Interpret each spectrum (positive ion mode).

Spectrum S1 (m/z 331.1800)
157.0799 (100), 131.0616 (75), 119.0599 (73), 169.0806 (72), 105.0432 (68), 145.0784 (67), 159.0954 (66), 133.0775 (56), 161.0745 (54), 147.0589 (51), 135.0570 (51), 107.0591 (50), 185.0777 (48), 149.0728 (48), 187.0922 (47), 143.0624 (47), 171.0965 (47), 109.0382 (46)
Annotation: By mass alone: 119.0599 C7H7N2+. It comes off at 189 s.

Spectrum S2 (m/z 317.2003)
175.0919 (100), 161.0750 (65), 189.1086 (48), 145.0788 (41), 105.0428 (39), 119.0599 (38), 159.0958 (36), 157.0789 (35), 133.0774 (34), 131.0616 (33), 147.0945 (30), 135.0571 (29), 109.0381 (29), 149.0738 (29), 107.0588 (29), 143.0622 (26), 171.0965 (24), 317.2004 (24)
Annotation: By mass alone: 119.0599 C7H7N2+. It comes off at 191 s.

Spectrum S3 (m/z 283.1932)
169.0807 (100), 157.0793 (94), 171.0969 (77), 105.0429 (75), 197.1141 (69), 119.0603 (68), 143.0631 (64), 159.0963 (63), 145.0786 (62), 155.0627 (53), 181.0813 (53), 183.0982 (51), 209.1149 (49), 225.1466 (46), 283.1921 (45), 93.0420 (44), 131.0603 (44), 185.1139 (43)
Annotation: By mass alone: 119.0603 C7H7N2+. It comes off at 194 s.

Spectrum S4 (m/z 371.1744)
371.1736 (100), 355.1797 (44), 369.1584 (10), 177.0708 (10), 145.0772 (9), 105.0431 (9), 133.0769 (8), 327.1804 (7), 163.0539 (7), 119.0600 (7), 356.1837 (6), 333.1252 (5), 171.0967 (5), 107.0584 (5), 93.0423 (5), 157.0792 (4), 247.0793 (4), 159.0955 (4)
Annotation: By mass alone: 119.0600 C7H7N2+. It comes off at 201 s.

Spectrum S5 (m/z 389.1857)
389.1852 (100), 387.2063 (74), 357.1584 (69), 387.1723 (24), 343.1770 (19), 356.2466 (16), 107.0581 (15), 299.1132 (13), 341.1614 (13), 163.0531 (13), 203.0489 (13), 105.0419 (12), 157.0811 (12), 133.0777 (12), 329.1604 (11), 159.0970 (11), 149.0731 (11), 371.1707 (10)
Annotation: Neutral losses: CH4O to 357.1584. It comes off at 203 s.

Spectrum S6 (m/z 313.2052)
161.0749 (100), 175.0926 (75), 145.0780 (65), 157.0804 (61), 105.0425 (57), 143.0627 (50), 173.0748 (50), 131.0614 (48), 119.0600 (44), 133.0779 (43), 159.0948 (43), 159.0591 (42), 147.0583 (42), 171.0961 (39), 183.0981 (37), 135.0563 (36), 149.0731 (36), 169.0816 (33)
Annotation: No confident match or formula. It comes off at 206 s.

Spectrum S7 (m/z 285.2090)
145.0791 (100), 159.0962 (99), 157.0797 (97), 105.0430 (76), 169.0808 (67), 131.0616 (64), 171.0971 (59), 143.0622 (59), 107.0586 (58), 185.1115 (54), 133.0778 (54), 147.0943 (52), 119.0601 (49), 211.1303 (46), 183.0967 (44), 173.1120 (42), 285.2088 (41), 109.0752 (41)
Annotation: By mass alone: 119.0601 C7H7N2+. It comes off at 219 s.

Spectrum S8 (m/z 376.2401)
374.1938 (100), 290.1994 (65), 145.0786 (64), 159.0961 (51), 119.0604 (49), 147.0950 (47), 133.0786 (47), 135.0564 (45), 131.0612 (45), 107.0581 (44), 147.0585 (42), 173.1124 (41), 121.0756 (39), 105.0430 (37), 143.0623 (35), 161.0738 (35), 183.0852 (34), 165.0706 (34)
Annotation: By mass alone: 119.0604 C7H7N2+. It comes off at 221 s.

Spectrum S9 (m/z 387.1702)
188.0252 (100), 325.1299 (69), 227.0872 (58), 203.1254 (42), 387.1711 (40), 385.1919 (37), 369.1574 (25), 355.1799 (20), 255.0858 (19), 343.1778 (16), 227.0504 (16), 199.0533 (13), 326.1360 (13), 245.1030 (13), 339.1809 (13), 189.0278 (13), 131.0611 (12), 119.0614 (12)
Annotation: No annotation. It comes off at 222 s.

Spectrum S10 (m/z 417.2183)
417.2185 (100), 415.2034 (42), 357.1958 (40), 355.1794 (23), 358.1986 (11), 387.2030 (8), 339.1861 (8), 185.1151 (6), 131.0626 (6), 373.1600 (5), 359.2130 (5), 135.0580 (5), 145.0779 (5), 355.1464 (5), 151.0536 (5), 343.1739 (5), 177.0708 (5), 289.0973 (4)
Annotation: Neutral losses: C2H4O2 to 357.1958. It comes off at 222 s.

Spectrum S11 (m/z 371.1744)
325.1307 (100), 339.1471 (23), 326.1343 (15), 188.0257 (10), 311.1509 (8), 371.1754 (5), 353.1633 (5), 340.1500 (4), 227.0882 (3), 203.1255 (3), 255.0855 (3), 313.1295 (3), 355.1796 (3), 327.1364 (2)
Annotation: Neutral losses: CH4O to 339.1471, C2H6O to 325.1307. It comes off at 228 s.

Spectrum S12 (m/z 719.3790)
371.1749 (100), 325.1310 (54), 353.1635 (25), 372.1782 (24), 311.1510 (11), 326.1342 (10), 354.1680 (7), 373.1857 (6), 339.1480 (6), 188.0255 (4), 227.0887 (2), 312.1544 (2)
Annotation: Ranked ion formulas (unconfirmed): C34H59N2O12S+ 0.16. It comes off at 233 s.

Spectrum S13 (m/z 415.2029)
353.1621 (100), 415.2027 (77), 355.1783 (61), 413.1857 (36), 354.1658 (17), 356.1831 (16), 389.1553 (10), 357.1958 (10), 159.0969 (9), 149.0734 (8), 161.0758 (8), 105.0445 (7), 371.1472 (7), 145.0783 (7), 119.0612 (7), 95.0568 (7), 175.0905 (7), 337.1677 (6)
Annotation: By mass alone: 105.0445 C6H5N2+. It comes off at 238 s.

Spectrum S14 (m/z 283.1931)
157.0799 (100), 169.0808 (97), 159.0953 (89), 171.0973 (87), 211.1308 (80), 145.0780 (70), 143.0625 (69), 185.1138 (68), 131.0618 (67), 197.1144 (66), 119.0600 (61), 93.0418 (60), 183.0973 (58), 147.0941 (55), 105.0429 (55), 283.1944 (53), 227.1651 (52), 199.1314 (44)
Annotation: By mass alone: 119.0600 C7H7N2+. It comes off at 249 s.

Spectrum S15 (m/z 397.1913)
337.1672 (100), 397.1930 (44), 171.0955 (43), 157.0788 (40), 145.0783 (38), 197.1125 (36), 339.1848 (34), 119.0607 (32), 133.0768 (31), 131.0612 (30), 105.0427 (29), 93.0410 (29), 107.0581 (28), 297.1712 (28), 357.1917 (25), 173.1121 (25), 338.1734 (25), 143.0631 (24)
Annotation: By mass alone: 119.0607 C7H7N2+. It comes off at 252 s.

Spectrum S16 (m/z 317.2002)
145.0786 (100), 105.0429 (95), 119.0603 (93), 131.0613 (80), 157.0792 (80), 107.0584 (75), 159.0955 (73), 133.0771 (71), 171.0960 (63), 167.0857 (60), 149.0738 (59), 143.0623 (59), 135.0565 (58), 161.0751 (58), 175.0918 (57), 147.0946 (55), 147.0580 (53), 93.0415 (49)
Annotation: By mass alone: 119.0603 C7H7N2+. It comes off at 253 s.

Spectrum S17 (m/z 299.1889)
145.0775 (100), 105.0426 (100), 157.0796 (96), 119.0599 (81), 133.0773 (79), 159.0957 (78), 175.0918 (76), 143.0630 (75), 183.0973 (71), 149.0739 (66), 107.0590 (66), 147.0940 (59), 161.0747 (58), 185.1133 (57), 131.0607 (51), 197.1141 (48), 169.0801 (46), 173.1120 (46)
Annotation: No confident match or formula. It comes off at 257 s.

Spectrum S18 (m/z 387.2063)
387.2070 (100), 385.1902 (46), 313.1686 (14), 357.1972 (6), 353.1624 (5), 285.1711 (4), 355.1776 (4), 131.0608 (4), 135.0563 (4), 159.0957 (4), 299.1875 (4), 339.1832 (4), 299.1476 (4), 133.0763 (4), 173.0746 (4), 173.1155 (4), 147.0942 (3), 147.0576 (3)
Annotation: No annotation. It comes off at 258 s.

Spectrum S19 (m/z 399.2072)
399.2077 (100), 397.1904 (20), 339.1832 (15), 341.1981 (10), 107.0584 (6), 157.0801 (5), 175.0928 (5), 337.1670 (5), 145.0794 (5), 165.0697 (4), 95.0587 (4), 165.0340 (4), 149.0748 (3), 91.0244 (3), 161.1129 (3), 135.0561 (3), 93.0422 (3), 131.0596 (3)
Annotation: No annotation. It comes off at 258 s.

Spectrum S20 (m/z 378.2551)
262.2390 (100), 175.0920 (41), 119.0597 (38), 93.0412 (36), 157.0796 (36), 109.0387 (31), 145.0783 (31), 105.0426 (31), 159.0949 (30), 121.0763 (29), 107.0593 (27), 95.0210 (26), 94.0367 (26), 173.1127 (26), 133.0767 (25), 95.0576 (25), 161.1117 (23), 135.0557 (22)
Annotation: No annotation. It comes off at 260 s.

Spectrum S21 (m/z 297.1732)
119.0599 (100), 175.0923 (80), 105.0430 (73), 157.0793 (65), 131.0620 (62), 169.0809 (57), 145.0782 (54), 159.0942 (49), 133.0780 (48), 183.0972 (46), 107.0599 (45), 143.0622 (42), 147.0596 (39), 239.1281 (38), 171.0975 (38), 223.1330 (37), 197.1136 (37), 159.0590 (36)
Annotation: By mass alone: 119.0599 C7H7N2+, 107.0599 C6H7N2+. It comes off at 262 s.

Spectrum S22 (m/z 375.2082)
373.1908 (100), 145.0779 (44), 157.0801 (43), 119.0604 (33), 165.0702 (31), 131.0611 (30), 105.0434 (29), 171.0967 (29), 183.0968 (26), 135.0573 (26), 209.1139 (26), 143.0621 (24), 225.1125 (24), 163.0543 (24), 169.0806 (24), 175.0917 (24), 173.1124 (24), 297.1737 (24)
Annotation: By mass alone: 165.0702 C13H9+, 119.0604 C7H7N2+. It comes off at 265 s.

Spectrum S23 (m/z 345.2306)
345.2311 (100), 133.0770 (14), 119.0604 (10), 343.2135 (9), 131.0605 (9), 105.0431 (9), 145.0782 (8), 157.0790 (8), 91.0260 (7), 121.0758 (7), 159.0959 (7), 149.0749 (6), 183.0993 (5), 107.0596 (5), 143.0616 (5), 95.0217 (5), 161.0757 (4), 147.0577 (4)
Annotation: By mass alone: 119.0604 C7H7N2+. It comes off at 267 s.

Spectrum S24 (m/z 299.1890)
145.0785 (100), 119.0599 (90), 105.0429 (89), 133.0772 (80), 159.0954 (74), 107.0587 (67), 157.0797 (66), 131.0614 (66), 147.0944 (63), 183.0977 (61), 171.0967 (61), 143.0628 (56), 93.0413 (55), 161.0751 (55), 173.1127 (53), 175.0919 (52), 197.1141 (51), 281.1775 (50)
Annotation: Neutral losses: H2O to 281.1775. It comes off at 281 s.

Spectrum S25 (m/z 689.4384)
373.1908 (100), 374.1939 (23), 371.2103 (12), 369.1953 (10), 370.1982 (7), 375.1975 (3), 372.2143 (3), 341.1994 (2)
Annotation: Ranked ion formulas (unconfirmed): C38H61N2O9+ 0.20. It comes off at 281 s.

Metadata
Sample origin: Sarcophyton glaucum
Acquired on: maXis
Preparation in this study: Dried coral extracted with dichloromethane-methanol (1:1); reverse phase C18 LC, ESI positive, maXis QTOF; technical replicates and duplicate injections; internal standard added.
Extract: dichloromethane-methanol (1:1)
Strain: S. glaucum clade D
Setting: Turtle Cove
Latitude and longitude as deposited: 7.08 N, 134.26 E
Method: C18 reverse phase, ESI positive, maXis
Material: soft coral crude extract
Dataset: Sarcophyton coral samples from Palau
